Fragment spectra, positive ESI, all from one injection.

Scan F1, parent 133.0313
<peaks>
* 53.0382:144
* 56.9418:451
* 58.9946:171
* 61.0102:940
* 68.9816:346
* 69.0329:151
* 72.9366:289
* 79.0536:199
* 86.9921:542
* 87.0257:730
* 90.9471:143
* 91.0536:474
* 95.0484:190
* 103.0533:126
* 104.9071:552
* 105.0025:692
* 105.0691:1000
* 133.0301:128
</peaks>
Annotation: Composition C5H9O2S+; not identified further. This scan alone may not settle the call. Much of the strong signal is not assigned to this ion. Elutes at 2.5 min.

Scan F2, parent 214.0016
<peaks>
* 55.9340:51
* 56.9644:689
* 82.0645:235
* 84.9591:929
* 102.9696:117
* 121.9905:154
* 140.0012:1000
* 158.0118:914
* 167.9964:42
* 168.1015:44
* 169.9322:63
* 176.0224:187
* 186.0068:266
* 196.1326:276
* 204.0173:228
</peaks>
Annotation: Reads as calcium adduct ion (CaC6H8NO5+). Elutes at 2.5 min.

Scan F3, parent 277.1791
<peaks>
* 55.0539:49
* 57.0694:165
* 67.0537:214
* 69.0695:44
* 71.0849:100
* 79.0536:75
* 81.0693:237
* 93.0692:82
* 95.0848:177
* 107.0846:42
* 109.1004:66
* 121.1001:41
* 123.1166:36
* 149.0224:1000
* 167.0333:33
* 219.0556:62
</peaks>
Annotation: Tentatively cyclandelate, CC1CC(OC(=O)C(O)c2ccccc2)CC(C)(C)C1 or a related isomer (C17H24O3, [M+H]+). Class: Prenol lipids. Elutes at 2.5 min.
Fragment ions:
- 149.0224 C8H5O3+ loss of C9H20
- 121.1001 C9H13+ loss of C8H12O3
- 109.1004 C8H13+ loss of C9H12O3
- 107.0846 C8H11+ loss of C9H14O3
- 95.0848 C7H11+ loss of C10H14O3
- 93.0692 C7H9+ loss of C10H16O3
- 81.0693 C6H9+ loss of C11H16O3
- 79.0536 C6H7+ loss of C11H18O3
- 71.0849 C5H11+
- 69.0695 C5H9+
- 67.0537 C5H7+
- 57.0694 C4H9+
- 55.0539 C4H7+
Chance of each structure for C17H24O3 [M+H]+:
- cyclandelate, CC1CC(OC(=O)C(O)c2ccccc2)CC(C)(C)C1: 29%
- CC(C)(C)OC(=O)OC1CC2CC1C1C3C=CC(C3)C21: 4%
- not listed: 67%

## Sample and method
Organism: Homo sapiens
MS platform: Orbitrap Fusion Lumos
Study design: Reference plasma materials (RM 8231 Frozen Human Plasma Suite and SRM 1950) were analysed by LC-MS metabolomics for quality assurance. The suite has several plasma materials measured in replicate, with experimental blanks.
Run details: extract: cold ethanol protein precipitation; material: plasma (NIST SRM 1950); method: C18 HSS T3, positive mode
Study: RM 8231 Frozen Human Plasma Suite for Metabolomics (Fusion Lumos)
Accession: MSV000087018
